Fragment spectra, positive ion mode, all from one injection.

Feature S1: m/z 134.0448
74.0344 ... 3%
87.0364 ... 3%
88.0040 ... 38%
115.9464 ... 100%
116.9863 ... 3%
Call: Tentative composition C4H8NO4+. A better scan would help confirm this. Some main peaks are unassigned, so the spectrum may be mixed. tR 347 s. Collision energy 35.

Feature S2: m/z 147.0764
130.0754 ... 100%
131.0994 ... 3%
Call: Tentative composition C5H11N2O3+. Another ion of the same compound would help confirm this. Some main peaks are unassigned, so the spectrum may be mixed. tR 347 s. Collision energy 35.

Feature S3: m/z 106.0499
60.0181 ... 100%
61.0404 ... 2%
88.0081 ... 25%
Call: Tentative composition C3H8NO3+. Some main peaks are unassigned, so the spectrum may be mixed. tR 347 s. Collision energy 35.

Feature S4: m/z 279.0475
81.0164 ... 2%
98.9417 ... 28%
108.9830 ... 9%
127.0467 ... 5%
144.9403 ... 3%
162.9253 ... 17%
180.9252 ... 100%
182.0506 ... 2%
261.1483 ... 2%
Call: Likely inorganic or metal-containing ion. Confidence 0.65. tR 347 s. Collision energy 35.

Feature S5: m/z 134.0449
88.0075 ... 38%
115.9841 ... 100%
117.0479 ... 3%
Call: Tentative composition C4H8NO4+. A better scan would help confirm this. Some main peaks are unassigned, so the spectrum may be mixed. tR 348 s. Collision energy 35.

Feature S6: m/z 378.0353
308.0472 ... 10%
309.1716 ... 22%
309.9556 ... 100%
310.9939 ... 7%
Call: Likely inorganic or metal-containing ion. A better scan would help confirm this. Confidence 0.78. tR 349 s. Collision energy 35.

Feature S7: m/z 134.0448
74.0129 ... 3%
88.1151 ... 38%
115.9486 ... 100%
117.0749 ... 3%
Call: Tentative composition C4H8NO4+. A better scan would help confirm this. Some main peaks are unassigned, so the spectrum may be mixed. tR 350 s. Collision energy 35.

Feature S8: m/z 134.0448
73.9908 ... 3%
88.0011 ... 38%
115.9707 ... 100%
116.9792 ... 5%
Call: Tentative composition C4H8NO4+. A better scan would help confirm this. Some main peaks are unassigned, so the spectrum may be mixed. tR 351 s. Collision energy 35.

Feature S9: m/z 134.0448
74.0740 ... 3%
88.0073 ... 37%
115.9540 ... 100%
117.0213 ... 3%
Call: Tentative composition C4H8NO4+. A better scan would help confirm this. Some main peaks are unassigned, so the spectrum may be mixed. tR 352 s. Collision energy 35.

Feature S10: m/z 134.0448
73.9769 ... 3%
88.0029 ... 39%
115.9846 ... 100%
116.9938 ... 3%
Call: Tentative composition C4H8NO4+. Some main peaks are unassigned, so the spectrum may be mixed. tR 354 s. Collision energy 35.

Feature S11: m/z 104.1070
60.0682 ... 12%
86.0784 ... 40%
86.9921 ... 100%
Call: Tentative composition C5H14NO+. A better scan would help confirm this. Some main peaks are unassigned, so the spectrum may be mixed. tR 354 s. Collision energy 35.

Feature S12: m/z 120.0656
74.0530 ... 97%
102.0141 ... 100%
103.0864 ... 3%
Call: Tentative composition C4H10NO3+. Some main peaks are unassigned, so the spectrum may be mixed. tR 354 s. Collision energy 35.

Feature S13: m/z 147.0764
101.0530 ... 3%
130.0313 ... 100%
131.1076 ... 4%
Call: Tentative composition C5H11N2O3+. A better scan would help confirm this. Some main peaks are unassigned, so the spectrum may be mixed. tR 355 s. Collision energy 35.

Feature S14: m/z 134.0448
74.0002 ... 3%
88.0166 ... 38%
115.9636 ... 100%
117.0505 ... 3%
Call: Tentative composition C4H8NO4+. A better scan would help confirm this. Some main peaks are unassigned, so the spectrum may be mixed. tR 355 s. Collision energy 35.

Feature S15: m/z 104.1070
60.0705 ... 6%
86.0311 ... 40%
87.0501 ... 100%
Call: Tentative composition C5H14NO+. A better scan would help confirm this. Some main peaks are unassigned, so the spectrum may be mixed. tR 356 s. Collision energy 35.

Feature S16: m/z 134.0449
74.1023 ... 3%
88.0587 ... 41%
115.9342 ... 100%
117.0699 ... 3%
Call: Tentative composition C4H8NO4+. A better scan would help confirm this. Some main peaks are unassigned, so the spectrum may be mixed. tR 357 s. Collision energy 35.

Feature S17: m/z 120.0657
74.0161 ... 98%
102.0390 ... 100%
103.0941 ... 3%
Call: Tentative composition C4H10NO3+. A better scan would help confirm this. Some main peaks are unassigned, so the spectrum may be mixed. tR 357 s. Collision energy 35.

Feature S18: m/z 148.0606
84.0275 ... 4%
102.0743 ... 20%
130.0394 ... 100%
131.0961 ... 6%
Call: Composition C5H10NO4+; not identified further. A better scan would help confirm this. Some main peaks are unassigned, so the spectrum may be mixed. tR 364 s. Collision energy 35.

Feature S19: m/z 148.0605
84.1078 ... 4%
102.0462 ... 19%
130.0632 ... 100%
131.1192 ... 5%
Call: Tentative composition C5H10NO4+. A better scan would help confirm this. Some main peaks are unassigned, so the spectrum may be mixed. tR 365 s. Collision energy 35.

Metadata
Listed for the study as a whole: Jatropha curcas, blank sample
Instrument: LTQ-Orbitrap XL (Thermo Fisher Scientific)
This injection: isolate: KDRI2022_SE15_JC0003; dev stage: stage 3; tissue: fruit; organism: Jatropha curcas
Project: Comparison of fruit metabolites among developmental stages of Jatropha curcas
